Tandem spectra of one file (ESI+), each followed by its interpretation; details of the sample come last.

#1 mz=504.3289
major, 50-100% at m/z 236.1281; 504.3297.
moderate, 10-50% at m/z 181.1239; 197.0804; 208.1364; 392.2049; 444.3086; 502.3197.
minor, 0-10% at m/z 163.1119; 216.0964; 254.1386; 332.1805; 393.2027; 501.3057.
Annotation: Ion formula probably C27H47NNaO6+. A better scan would help confirm this. Estimated probability 0.73. Eluted at 7.5 min.
Annotated peaks: 163.1119 C11H15O+; 197.0804 C10H13O4+; 236.1281 C13H18NO3+; 254.1386 C13H20NO4+; 392.2049 C19H31NNaO6+ (loss of C8H16); 444.3086 C25H43NNaO4+ (loss of C2H4O2); 504.3297 C27H47NNaO6+ precursor

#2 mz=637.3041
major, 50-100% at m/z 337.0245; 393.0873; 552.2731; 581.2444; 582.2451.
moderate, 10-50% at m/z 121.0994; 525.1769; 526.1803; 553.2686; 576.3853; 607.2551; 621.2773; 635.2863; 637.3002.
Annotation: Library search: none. No confident formula. Eluted at 7.5 min.

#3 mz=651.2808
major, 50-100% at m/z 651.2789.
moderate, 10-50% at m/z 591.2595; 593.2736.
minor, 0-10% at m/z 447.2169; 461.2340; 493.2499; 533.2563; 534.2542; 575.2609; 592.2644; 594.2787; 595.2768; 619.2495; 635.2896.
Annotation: Ion formula probably C37H39N4O7+. A better scan would help confirm this. Estimated probability 0.74. Eluted at 7.6 min.
Annotated peaks: 493.2499 C32H33N2O3+ (loss of C5H6N2O4); 533.2563 C33H33N4O3+ (loss of C4H6O4); 591.2595 C35H35N4O5+ (loss of C2H4O2); 593.2736 C35H37N4O5+ (loss of C2H2O2); 651.2789 C37H39N4O7+ precursor

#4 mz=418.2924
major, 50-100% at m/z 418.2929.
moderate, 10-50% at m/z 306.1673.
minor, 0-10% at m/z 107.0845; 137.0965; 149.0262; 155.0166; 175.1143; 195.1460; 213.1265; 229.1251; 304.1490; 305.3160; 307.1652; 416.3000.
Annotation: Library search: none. No confident formula. Small ions: 137.0965 C9H13O+. Eluted at 7.6 min.

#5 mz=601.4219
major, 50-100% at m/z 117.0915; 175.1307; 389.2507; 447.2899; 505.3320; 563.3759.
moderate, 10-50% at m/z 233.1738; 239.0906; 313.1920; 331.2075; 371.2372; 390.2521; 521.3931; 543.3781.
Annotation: Ion formula probably C40H57O4+. A better scan would help confirm this. Eluted at 7.6 min.

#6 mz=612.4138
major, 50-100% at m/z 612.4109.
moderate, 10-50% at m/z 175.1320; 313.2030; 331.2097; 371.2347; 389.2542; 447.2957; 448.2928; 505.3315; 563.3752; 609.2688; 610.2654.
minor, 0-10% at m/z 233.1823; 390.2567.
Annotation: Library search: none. No confident formula. Eluted at 7.6 min.

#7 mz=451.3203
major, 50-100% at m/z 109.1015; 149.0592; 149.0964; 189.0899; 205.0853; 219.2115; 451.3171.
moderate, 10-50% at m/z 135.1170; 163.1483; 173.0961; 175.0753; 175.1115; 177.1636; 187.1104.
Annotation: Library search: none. No confident formula. Small ions: 163.1483 C12H19+, 149.0964 C10H13O+, 135.1170 C10H15+, 109.1015 C8H13+. Eluted at 7.7 min.

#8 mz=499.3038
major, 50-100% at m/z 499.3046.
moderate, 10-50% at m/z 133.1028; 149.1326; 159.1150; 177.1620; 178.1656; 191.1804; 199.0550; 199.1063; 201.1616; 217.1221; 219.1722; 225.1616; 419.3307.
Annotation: Ion formula probably C28H44NaO6+. A better scan would help confirm this. Eluted at 7.7 min.

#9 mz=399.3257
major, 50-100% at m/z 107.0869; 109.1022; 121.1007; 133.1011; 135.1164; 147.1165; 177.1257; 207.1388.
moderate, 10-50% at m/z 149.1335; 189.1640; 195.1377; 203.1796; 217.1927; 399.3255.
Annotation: Ion formula probably C27H43O2+. Estimated probability 0.82. Eluted at 7.8 min.
Annotated peaks: 121.1007 C9H13+; 133.1011 C10H13+; 135.1164 C10H15+; 147.1165 C11H15+; 189.1640 C14H21+; 195.1377 C12H19O2+; 203.1796 C15H23+ (loss of C12H20O2); 207.1388 C13H19O2+ (loss of C14H24); 399.3255 C27H43O2+ precursor

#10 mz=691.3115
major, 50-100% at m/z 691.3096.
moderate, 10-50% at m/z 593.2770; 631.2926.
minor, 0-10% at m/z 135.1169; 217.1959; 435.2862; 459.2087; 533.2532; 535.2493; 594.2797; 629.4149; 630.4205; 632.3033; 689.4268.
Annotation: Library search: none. No confident formula. Precursor loses C2H4O2 to 631.2926. Small ions: 135.1169 C10H15+. Eluted at 7.8 min.

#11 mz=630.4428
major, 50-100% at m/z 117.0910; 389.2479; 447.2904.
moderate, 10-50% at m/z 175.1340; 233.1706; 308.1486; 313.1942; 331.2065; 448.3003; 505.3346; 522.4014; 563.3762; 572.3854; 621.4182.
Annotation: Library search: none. No confident formula. Small ions: 117.0910 C6H13O2+. Eluted at 7.8 min.

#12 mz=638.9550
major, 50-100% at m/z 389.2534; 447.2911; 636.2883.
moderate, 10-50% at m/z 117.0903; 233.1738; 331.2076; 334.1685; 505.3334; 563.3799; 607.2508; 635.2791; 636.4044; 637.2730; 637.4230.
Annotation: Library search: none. No confident formula. Eluted at 7.8 min.

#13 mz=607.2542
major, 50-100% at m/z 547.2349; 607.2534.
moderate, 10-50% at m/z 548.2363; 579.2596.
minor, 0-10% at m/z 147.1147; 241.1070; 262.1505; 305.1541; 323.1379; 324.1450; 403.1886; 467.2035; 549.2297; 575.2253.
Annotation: Ion formula probably C35H35N4O6+. Estimated probability 0.57. Eluted at 7.9 min.
Annotated peaks: 305.1541 C21H21O2+; 323.1379 C19H19N2O3+; 324.1450 C16H22NO6+; 467.2035 C25H29N3O6+•; 547.2349 C33H31N4O4+ (loss of C2H4O2); 579.2596 C34H35N4O5+ (loss of CO); 607.2534 C35H35N4O6+ precursor

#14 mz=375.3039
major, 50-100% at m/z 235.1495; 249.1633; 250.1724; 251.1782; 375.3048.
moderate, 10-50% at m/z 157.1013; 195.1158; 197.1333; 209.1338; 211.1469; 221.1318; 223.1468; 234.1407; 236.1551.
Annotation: Ion formula probably C28H39+. A better scan would help confirm this. Estimated probability 0.76. Eluted at 7.9 min.
Annotated peaks: 157.1013 C12H13+; 195.1158 C15H15+ (loss of C13H24); 197.1333 C15H17+ (loss of C13H22); 211.1469 C16H19+ (loss of C12H20); 221.1318 C17H17+ (loss of C11H22); 223.1468 C17H19+ (loss of C11H20); 234.1407 C18H18+•; 249.1633 C19H21+ (loss of C9H18); 250.1724 C19H22+•; 251.1782 C19H23+ (loss of C9H16); 375.3048 C28H39+ precursor

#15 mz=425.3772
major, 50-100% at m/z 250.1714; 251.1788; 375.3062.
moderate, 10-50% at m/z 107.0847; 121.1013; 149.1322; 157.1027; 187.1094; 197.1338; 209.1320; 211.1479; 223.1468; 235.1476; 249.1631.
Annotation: Composition C30H49O+; not identified further. A better scan would help confirm this. Much of the strong signal is not assigned to this ion. Eluted at 7.9 min.

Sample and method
Organism: Atta texana
Instrument: maXis
Extract: dichloromethane-methanol (2:1)
Material: fungus garden
Method: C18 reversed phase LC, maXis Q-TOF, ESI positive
Setting: fungus garden layer B
Project: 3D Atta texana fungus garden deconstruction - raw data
